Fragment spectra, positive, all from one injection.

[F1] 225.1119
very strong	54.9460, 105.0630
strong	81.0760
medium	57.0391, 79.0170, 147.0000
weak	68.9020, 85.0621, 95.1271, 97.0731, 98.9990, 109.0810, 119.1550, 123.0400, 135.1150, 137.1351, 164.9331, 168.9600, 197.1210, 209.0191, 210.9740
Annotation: Ion formula C12H17O4+; adduct and structure open. A better scan would help confirm this. Observed at 1661 s.

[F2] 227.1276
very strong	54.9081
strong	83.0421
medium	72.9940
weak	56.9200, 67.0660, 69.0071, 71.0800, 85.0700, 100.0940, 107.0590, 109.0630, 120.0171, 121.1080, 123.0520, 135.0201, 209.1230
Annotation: Ion formula C12H19O4+; adduct and structure open. A better scan would help confirm this. Some main peaks are unassigned, so the spectrum may be mixed. Observed at 1661 s.

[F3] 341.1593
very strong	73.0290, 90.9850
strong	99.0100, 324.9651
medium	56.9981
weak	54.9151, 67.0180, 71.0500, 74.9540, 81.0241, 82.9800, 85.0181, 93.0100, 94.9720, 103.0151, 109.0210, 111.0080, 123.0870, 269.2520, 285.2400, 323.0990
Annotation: Ion formula probably C17H25O7+. Observed at 1661 s.

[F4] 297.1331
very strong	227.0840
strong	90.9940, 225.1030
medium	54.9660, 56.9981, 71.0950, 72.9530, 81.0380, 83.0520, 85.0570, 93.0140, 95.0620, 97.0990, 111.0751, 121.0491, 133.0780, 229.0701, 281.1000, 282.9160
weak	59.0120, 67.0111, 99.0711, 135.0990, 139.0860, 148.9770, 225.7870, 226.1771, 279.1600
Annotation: Precursor loses C5H8 to 229.0701. Observed at 1662 s.

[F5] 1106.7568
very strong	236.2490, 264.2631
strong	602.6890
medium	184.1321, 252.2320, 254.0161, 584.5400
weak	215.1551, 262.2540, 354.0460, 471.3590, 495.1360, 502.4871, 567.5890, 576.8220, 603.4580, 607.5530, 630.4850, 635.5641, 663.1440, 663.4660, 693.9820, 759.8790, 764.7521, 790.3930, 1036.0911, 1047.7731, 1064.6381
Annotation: Ion formula probably C58H108NO18+. Observed at 1662 s.

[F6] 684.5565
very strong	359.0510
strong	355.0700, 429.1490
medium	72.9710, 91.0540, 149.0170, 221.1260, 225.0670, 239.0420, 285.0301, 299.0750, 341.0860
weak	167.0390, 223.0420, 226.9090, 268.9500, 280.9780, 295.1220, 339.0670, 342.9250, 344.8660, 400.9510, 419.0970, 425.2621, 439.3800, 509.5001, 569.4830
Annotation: Ion formula probably C43H74NO5+. A better scan would help confirm this. Some main peaks are unassigned, so the spectrum may be mixed. Observed at 1663 s.

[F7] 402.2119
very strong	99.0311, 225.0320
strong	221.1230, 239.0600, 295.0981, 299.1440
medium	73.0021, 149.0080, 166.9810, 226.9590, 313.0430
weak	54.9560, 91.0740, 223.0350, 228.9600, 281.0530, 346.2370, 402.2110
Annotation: Likely siloxane background ion. A better scan would help confirm this. Estimated probability 0.93. Observed at 1663 s.

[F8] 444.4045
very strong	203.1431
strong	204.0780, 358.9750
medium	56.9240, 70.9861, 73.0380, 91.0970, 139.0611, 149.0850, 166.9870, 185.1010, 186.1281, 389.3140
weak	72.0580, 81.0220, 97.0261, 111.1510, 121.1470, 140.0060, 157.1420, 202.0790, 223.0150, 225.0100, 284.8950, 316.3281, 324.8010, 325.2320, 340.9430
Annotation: Ion formula probably C26H54NO4+. Some main peaks are unassigned, so the spectrum may be mixed. Observed at 1663 s.

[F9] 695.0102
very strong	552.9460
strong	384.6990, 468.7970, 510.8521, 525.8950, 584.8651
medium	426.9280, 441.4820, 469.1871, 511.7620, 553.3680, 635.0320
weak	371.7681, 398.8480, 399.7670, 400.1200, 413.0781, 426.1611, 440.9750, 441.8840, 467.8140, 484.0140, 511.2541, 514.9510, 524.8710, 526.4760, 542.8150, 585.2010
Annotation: Likely inorganic or metal-containing ion. Estimated probability 0.65. Observed at 1664 s.

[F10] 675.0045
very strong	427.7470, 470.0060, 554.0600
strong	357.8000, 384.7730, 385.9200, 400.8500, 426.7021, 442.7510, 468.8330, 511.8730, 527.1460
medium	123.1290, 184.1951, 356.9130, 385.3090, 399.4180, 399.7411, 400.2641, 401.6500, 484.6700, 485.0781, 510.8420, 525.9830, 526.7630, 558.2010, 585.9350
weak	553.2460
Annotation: Likely inorganic or metal-containing ion. Estimated probability 0.65. Observed at 1664 s.

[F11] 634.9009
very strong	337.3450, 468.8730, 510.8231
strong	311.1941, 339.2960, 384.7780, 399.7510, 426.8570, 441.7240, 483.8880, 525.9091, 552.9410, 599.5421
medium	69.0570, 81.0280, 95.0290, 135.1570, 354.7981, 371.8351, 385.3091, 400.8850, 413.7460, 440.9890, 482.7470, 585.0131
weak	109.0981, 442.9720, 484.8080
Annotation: Likely inorganic or metal-containing ion. Estimated probability 0.65. Observed at 1664 s.

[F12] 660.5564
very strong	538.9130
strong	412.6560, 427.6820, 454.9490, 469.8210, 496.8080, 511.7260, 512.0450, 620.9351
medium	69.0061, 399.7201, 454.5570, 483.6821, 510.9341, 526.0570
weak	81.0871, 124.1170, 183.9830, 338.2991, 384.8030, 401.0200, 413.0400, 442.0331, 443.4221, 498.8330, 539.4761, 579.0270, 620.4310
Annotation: Ion formula probably C41H74NO5+. A better scan would help confirm this. Some main peaks are unassigned, so the spectrum may be mixed. Observed at 1664 s.

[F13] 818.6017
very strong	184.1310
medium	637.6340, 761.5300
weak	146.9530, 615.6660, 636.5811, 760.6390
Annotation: C46H86NNaO7P+; most likely C46H86NO7P as [M+Na]+. No structure assigned. A better scan would help confirm this. Estimated probability 0.85. Observed at 1665 s.
Peak assignments: 184.1310 C8H19NNaO2+ | 761.5300 C42H77NNaO7P+•

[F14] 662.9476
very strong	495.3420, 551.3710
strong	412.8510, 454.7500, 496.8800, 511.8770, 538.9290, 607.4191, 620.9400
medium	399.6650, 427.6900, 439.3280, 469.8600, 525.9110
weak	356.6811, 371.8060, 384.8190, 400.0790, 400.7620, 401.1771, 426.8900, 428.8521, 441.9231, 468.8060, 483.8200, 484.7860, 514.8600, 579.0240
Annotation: Likely inorganic or metal-containing ion. Estimated probability 0.65. Observed at 1665 s.

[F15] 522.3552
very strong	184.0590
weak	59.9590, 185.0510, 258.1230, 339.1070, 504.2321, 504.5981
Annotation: Ion formula probably C26H53NO7P+. A better scan would help confirm this. Estimated probability 0.85. Observed at 1665 s.
Peak assignments: 184.0590 C8H10NO4+

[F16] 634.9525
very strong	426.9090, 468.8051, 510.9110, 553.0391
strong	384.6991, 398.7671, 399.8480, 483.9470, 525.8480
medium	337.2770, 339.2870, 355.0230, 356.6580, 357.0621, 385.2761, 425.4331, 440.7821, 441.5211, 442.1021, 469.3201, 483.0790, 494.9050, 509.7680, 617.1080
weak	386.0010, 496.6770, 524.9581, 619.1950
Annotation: Likely inorganic or metal-containing ion. Estimated probability 0.65. Observed at 1665 s.

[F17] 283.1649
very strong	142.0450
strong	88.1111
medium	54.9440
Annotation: Ion formula probably C14H23N2O4+. A better scan would help confirm this. Some main peaks are unassigned, so the spectrum may be mixed. Observed at 1665 s.

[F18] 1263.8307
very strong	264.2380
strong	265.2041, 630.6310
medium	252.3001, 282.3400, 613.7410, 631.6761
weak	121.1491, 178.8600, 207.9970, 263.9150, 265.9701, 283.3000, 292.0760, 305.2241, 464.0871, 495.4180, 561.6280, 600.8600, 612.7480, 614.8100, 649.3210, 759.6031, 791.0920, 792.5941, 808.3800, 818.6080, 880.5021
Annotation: Ion formula probably C65H119N2O21+. A better scan would help confirm this. Some main peaks are unassigned, so the spectrum may be mixed. Observed at 1666 s.

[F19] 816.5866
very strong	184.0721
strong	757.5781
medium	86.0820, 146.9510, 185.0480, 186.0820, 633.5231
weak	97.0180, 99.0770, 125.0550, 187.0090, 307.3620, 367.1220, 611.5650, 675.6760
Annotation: Ion formula probably C46H84NNaO7P+. Another ion of the same compound would help confirm this. Estimated probability 0.80. Observed at 1666 s.
Peak assignments: 633.5231 C43H69O3+

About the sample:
Organism or sample type: Homo sapiens
Mass spectrometer: Orbitrap Eclipse
Method: MS/MS in quadrupole linear ion trap
Material: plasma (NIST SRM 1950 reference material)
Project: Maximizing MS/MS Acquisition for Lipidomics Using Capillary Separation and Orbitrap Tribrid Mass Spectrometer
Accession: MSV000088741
